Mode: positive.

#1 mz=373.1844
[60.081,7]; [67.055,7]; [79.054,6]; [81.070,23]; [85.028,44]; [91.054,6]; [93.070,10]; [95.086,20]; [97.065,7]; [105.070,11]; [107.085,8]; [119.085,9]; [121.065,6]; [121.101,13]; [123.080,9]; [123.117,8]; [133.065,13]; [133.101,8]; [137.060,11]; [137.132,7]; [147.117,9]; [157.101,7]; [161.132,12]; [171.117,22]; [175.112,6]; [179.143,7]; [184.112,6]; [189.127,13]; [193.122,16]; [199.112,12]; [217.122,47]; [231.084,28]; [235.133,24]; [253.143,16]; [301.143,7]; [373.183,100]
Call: Losses from the precursor: C6H12O6 to 193.122. Low-mass fragments fit 171.117 C13H15+, 161.132 C12H17+, 157.101 C12H13+, 147.117 C11H15+, 137.132 C10H17+, 133.101 C10H13+, 123.117 C9H15+, 121.101 C9H13+, 121.065 C8H9O+, 119.085 C9H11+, 107.085 C8H11+, 105.070 C8H9+, 97.065 C6H9O+, 95.086 C7H11+, 93.070 C7H9+, 91.054 C7H7+, 85.028 C4H5O2+, 81.070 C6H9+, 79.054 C6H7+, 67.055 C5H7+, 60.081 C3H10N+. Formula: undetermined. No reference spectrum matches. Retention 3.9 min.

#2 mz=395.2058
[69.070,17] (C5H9+); [73.029,10] (C3H5O2+); [81.070,31] (C6H9+); [83.086,14] (C6H11+); [85.028,44] (C4H5O2+); [91.054,10] (C7H7+); [93.070,25] (C7H9+); [95.049,29] (C6H7O+); [95.086,26] (C7H11+); [105.070,32] (C8H9+); [107.085,36] (C8H11+); [109.101,27] (C8H13+); [113.023,16] (C5H5O3+); [117.070,15] (C9H9+); [119.086,31] (C9H11+); [121.101,36] (C9H13+); [123.117,12] (C9H15+); [131.034,9] (C5H7O4+); [131.086,28] (C10H11+); [133.101,43] (C10H13+); [135.117,11] (C10H15+); [141.018,16] (C6H5O4+); [145.101,100] (C11H13+); [146.105,11]; [147.117,19] (C11H15+); [157.101,13] (C12H13+); [159.117,86] (C12H15+); [161.133,16] (C12H17+); [173.132,22] (C13H17+); [175.148,10] (C13H19+); [183.117,9] (C14H15+); [191.142,5] (C13H19O+); [201.127,15] (C14H17O+); [201.164,78] (C15H21+); [219.139,16] (C14H19O2+); [219.174,21] (C15H23O+)
Call: Best ion formula, uncertain: C21H31O7+. Confidence 0.81. Retention 3.7 min.

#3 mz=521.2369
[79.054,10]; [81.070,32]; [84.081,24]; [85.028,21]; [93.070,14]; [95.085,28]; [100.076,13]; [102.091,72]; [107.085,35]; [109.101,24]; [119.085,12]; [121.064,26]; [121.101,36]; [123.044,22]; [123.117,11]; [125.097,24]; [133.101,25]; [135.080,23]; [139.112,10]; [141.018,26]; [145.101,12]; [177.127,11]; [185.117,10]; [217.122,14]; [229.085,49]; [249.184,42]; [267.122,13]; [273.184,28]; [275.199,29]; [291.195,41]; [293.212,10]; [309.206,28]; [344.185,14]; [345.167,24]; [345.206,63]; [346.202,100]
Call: Losses from the precursor: C6H8O6 to 345.206. Low-mass fragments fit 145.101 C11H13+, 139.112 C9H15O+, 135.080 C9H11O+, 133.101 C10H13+, 125.097 C8H13O+, 123.117 C9H15+, 121.101 C9H13+, 119.085 C9H11+, 109.101 C8H13+, 107.085 C8H11+, 102.091 C5H12NO+, 100.076 C5H10NO+, 95.085 C7H11+, 93.070 C7H9+, 85.028 C4H5O2+, 84.081 C5H10N+, 81.070 C6H9+, 79.054 C6H7+. Formula: undetermined. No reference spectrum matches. Retention 3.8 min.

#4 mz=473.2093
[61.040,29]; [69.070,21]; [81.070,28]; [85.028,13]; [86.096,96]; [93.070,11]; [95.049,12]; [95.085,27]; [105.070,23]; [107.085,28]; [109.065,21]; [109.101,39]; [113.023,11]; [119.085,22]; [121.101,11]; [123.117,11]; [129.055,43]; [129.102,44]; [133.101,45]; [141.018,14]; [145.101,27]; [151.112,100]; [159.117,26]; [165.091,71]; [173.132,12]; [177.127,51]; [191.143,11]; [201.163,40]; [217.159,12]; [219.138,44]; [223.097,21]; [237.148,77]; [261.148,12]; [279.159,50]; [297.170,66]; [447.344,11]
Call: Low-mass fragments fit 173.132 C13H17+, 159.117 C12H15+, 151.112 C10H15O+, 145.101 C11H13+, 133.101 C10H13+, 129.055 C6H9O3+, 123.117 C9H15+, 121.101 C9H13+, 119.085 C9H11+, 113.023 C5H5O3+, 109.101 C8H13+, 109.065 C7H9O+, 107.085 C8H11+, 105.070 C8H9+, 95.085 C7H11+, 93.070 C7H9+, 86.096 C5H12N+, 85.028 C4H5O2+, 81.070 C6H9+, 69.070 C5H9+. Candidate ion formulas, none certain: C25H33N2O5S+ 0.33. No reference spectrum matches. Retention 3.9 min.

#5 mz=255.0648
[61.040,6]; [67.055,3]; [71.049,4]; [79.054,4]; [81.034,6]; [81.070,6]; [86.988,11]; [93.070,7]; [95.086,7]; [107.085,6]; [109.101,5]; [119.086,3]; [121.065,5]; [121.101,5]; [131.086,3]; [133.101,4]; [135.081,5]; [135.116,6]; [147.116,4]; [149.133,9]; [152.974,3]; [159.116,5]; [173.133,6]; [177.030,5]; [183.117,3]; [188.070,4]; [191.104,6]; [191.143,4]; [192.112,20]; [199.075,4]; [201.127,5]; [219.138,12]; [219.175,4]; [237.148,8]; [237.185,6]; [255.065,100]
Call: Best ion formula, uncertain: C15H11O4+. This spectrum alone may not be enough to confirm it. Retention 3.7 min.

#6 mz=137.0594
[55.018,13] (C3H3O+ (loss of C5H6O)); [55.055,4] (C4H7+ (loss of C4H2O2)); [55.935,5]; [57.070,4]; [65.039,3]; [67.055,33] (C5H7+ (loss of C3H2O2)); [68.050,3]; [69.034,4] (C4H5O+ (loss of C4H4O)); [73.029,6] (C3H5O2+ (loss of C5H4)); [79.054,17] (C6H7+ (loss of C2H2O2)); [80.050,4]; [81.034,4]; [81.070,92] (C6H9+ (loss of C2O2)); [82.065,19]; [83.049,20] (C5H7O+ (loss of C3H2O)); [91.054,75] (C7H7+ (loss of CH2O2)); [92.057,12]; [93.070,12] (C7H9+ (loss of CO2)); [94.065,3]; [95.049,20] (C6H7O+ (loss of C2H2O)); [95.060,4]; [95.085,45]; [96.044,13]; [109.065,31] (C7H9O+ (loss of CO)); [109.076,5]; [109.101,6]; [110.060,26]; [110.096,3]; [118.064,4]; [119.049,5] (C8H7O+ (loss of H2O)); [119.086,16]; [120.045,11]; [120.089,3]; [122.036,11] (C7H6O2+•); [128.951,13]; [137.060,100] (precursor)
Call: Likely formula C8H8O2 ([M+H]+, ion C8H9O2+). Confidence 0.79. Retention 3.9 min.
Chance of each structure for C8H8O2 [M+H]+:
  4-ethylcyclohexa-3,5-diene-1,2-dione, CCC1=CC(=O)C(=O)C=C1: 0.05
  3-ethylcyclohexa-3,5-diene-1,2-dione, CCC1=CC=CC(=O)C1=O: 0.05
  2,6-Dimethylbenzoquinone, CC1=CC(=O)C=C(C)C1=O: 0.04
  not listed: 0.86

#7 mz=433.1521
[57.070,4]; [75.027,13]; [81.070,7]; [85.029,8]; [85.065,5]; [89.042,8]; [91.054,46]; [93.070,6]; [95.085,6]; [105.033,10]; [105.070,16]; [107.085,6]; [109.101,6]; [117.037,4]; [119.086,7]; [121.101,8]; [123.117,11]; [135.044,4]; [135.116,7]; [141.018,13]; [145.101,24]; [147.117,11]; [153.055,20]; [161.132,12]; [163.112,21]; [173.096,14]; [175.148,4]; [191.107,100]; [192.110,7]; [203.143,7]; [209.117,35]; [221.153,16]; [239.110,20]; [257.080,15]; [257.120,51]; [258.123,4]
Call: Losses from the precursor: C6H8O6 to 257.120. Candidate ion formulas, none certain: C19H29O9S+ 0.86. Top candidate: [M+H]+ of C19H28O9S. If C19H29O9S+: peaks explained: 257.120 C13H21O3S+, 239.110 C13H19O2S+, 221.153 C14H21O2+, 209.117 C12H17O3+, 203.143 C14H19O+, 191.107 C12H15O2+, 173.096 C12H13O+, 163.112 C11H15O+, 161.132 C12H17+, 153.055 C8H9O3+, 147.117 C11H15+, 145.101 C11H13+, 141.018 C6H5O4+, 135.116 C10H15+, 123.117 C9H15+, 121.101 C9H13+, 119.086 C9H11+, 109.101 C8H13+, 107.085 C8H11+, 105.070 C8H9+, 105.033 C7H5O+, 95.085 C7H11+, 93.070 C7H9+, 91.054 C7H7+, 89.042 C4H9S+, 85.065 C5H9O+, 85.029 C4H5O2+, 81.070 C6H9+, 75.027 C3H7S+, 57.070 C4H9+. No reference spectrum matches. Retention 3.9 min.

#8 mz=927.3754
[112.076,2]; [137.060,8] (C8H9O2+); [203.070,67] (C12H11O3+); [204.073,3]; [288.159,100] (C17H22NO3+); [289.163,8]; [464.192,41] (C23H30NO9+); [465.194,6]
Call: Best ion formula, uncertain: C46H59N2O18+. Another ion of the same compound would help confirm this. Confidence 0.72. Retention 3.8 min.

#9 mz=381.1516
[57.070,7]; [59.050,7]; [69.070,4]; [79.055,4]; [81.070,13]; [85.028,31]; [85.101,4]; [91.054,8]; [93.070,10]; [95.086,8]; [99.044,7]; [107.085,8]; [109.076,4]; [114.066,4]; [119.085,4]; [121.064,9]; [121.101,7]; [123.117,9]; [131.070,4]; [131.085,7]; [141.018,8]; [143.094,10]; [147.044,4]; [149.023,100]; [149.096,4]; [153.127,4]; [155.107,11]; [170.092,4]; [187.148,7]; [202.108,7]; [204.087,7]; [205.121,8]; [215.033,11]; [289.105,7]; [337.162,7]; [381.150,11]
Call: Low-mass fragments fit 155.107 C9H15O2+, 141.018 C6H5O4+, 131.085 C10H11+, 123.117 C9H15+, 121.101 C9H13+, 107.085 C8H11+, 99.044 C5H7O2+, 95.086 C7H11+, 93.070 C7H9+, 91.054 C7H7+, 85.028 C4H5O2+, 81.070 C6H9+, 59.050 C3H7O+, 57.070 C4H9+. Formula: undetermined. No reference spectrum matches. Retention 3.8 min.

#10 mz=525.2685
[69.034,5] (C4H5O+); [73.029,9] (C3H5O2+); [81.070,10] (C6H9+); [85.028,88] (C4H5O2+); [86.060,8]; [95.013,4] (C5H3O2+); [95.085,8] (C7H11+); [97.028,56] (C5H5O2+); [103.039,4] (C4H7O3+); [107.086,10] (C8H11+); [109.101,4] (C8H13+); [113.023,9] (C5H5O3+); [119.085,5] (C9H11+); [121.101,8] (C9H13+); [127.039,60] (C6H7O3+); [131.034,8] (C5H7O4+); [135.117,11] (C10H15+); [137.060,5] (C8H9O2+); [141.018,100] (C6H5O4+); [145.049,55] (C6H9O4+); [159.029,21] (C6H7O5+); [163.060,10] (C6H11O5+); [171.138,8] (C10H19O2+); [175.111,5] (C12H15O+); [227.179,4] (C17H23+); [253.195,12] (C19H25+); [271.206,9] (C19H27O+); [283.205,23] (C20H27O+); [295.203,30]; [301.215,77] (C20H29O2+); [313.215,33] (C21H29O2+); [319.226,31] (C20H31O3+); [331.226,33] (C21H31O3+); [348.220,9]; [349.198,9]; [349.237,11] (C21H33O4+)
Call: Best ion formula, uncertain: C27H41O10+. Confidence 0.78. Retention 3.8 min.

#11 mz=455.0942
[61.040,2]; [93.070,2]; [95.086,2]; [105.070,4]; [107.085,3]; [131.047,3]; [131.085,3]; [145.101,5] (C11H13+); [159.117,3]; [171.005,8]; [201.164,22]; [202.167,4]; [219.174,14]; [220.178,4]; [237.185,2]; [279.062,100] (C15H12NaO4+); [279.157,4]; [280.066,8]; [455.095,6] (precursor)
Call: Likely formula C21H20O10 ([M+Na]+, ion C21H20NaO10+). Confidence 0.81. Retention 4.0 min.

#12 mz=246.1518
[55.055,3]; [58.066,8]; [61.011,5] (C2H5S+); [61.040,2]; [67.055,13] (C5H7+); [69.070,7] (C5H9+); [71.049,3]; [79.054,3]; [81.070,14] (C6H9+); [83.049,3]; [83.086,2]; [84.960,7]; [91.054,7] (C7H7+); [93.070,6] (C7H9+); [105.070,10] (C8H9+); [107.085,19] (C8H11+); [109.065,3]; [109.101,100] (C8H13+); [110.105,4]; [113.060,2]; [116.997,3]; [123.117,9] (C9H15+); [127.075,3]; [129.055,3]; [133.101,33] (C10H13+); [135.007,3]; [141.073,3]; [144.992,8]; [151.112,14] (C10H15O+ (loss of C2H9NOS)); [163.003,26]; [169.122,3]; [181.013,4]; [211.133,4]; [228.232,7]; [229.125,31] (C12H21O2S+ (loss of NH3)); [230.130,3]
Call: Likely formula C12H20O2S ([M+NH4]+, ion C12H24NO2S+). Confidence 0.77. Retention 3.7 min.

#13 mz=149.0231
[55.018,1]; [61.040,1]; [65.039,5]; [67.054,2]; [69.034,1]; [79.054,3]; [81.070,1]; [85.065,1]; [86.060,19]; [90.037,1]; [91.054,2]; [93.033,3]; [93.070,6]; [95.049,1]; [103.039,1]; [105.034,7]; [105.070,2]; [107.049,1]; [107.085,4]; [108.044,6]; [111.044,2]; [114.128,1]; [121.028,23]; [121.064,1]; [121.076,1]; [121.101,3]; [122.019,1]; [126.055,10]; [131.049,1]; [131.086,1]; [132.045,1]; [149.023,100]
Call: The ion is C8H5O3+. A better scan would help confirm this. Retention 3.8 min.

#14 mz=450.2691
[61.040,3]; [69.070,4]; [71.049,4]; [81.070,13] (C6H9+); [84.081,3]; [86.096,13]; [93.070,5] (C7H9+); [95.085,7] (C7H11+); [105.070,6] (C8H9+); [107.085,9] (C8H11+); [109.101,8] (C8H13+); [112.076,5]; [119.085,12] (C9H11+); [121.101,4]; [123.044,6] (C7H7O2+); [123.117,7] (C9H15+); [127.112,4] (C8H15O+); [133.101,11] (C10H13+); [135.117,28] (C10H15+); [143.107,4] (C8H15O2+); [147.044,4]; [147.117,7] (C11H15+); [152.107,5] (C9H14NO+); [161.060,6] (C10H9O2+); [161.133,8] (C12H17+); [171.044,3]; [175.148,3]; [189.055,62] (C11H9O3+); [190.058,4]; [203.070,7] (C12H11O3+); [203.143,5] (C14H19O+); [203.179,14] (C15H23+); [221.154,5] (C14H21O2+); [221.190,7] (C15H25O+); [274.143,100]; [275.147,11]
Call: Likely formula C21H36O9 ([M+NH4]+, ion C21H40NO9+). Confidence 0.77. Retention 3.6 min.

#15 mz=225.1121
[67.055,16] (C5H7+); [69.070,8] (C5H9+); [79.054,15] (C6H7+); [81.034,8] (C5H5O+); [81.070,28] (C6H9+); [91.054,22] (C7H7+); [93.070,33] (C7H9+); [95.049,18] (C6H7O+); [95.086,20] (C7H11+); [99.080,16] (C6H11O+); [105.070,37] (C8H9+); [107.049,47] (C7H7O+); [107.086,23] (C8H11+); [109.101,8] (C8H13+); [111.044,15] (C6H7O2+); [114.066,36]; [119.086,50] (C9H11+); [121.101,22] (C9H13+); [122.068,8]; [123.080,9] (C8H11O+); [129.070,8] (C10H9+ (loss of C2H8O4)); [133.101,22] (C10H13+ (loss of C2H4O4)); [137.096,8] (C9H13O+ (loss of C3H4O3)); [143.085,26] (C11H11+ (loss of CH6O4)); [147.080,77] (C10H11O+ (loss of C2H6O3)); [147.117,18] (C11H15+ (loss of CH2O4)); [149.096,23] (C10H13O+ (loss of C2H4O3)); [150.100,8]; [161.096,100] (C11H13O+ (loss of CH2O2 + H2O)); [165.091,34] (C10H13O2+ (loss of C2H4O2)); [178.097,41]; [179.106,18]; [182.090,14]; [189.091,86] (C12H13O2+ (loss of 2 H2O)); [207.101,40] (C12H15O3+ (loss of H2O)); [225.109,22]
Call: Likely formula C12H16O4 ([M+H]+, ion C12H17O4+). A better scan would help confirm this. Confidence 0.90. Retention 3.7 min.

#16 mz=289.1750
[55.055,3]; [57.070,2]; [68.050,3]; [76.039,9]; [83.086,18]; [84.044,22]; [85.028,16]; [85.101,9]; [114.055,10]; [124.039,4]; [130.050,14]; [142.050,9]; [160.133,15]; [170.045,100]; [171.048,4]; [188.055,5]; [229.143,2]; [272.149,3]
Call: Best ion formula, uncertain: C13H25N2O5+. Another ion of the same compound would help confirm this. Some main peaks are unassigned, so the spectrum may be mixed. Retention 3.6 min.

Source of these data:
Source: Homo sapiens
Acquired on: Q Exactive
Method: C18 RP-UHPLC, positive mode, Q Exactive
Material: urine
Title: IIN - Seed Urine Data
